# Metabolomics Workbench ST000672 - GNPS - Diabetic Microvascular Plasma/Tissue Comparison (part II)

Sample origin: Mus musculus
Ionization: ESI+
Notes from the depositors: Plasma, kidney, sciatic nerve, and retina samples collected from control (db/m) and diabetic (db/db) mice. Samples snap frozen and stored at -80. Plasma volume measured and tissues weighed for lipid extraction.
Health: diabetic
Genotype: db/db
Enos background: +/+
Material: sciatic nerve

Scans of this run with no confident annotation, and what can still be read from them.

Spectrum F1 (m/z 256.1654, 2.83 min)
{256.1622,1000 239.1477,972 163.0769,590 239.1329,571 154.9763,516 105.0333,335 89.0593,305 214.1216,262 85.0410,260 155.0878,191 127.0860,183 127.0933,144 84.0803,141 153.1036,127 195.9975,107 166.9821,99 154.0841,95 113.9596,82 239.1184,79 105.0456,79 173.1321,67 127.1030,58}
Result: Small ions: 173.1321 C13H17+, 89.0593 C4H9O2+, 84.0803 C5H10N+.

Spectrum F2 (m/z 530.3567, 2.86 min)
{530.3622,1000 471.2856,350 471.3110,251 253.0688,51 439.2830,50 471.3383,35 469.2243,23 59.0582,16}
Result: Ion formula probably C26H54NNaO6P+. Class: Glycerophospholipids.
Chance of each structure for C26H54NO6P [M+Na]+: 0.08 2-acetyloxynonadecyl 2-(trimethylazaniumyl)ethyl phosphate, CCCCCCCCCCCCCCCCCC(COP(=O)([O-])OCC[N+](C)(C)C)OC(C)=O; 0.08 CCCCCCCCCCCCCCCCCC1OCC(COP(=O)([O-])OCC[N+](C)(C)C)O1; 0.84 other
Annotated peaks: 471.2856 C23H45NaO6P+ loss of C3H9N; 530.3622 C26H54NNaO6P+ precursor

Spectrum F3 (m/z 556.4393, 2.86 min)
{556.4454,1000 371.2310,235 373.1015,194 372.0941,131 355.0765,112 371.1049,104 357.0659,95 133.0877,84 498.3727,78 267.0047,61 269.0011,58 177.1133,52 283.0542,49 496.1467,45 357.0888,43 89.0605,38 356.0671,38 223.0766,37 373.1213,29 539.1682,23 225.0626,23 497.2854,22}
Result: Ion formula probably C28H62NO9+.
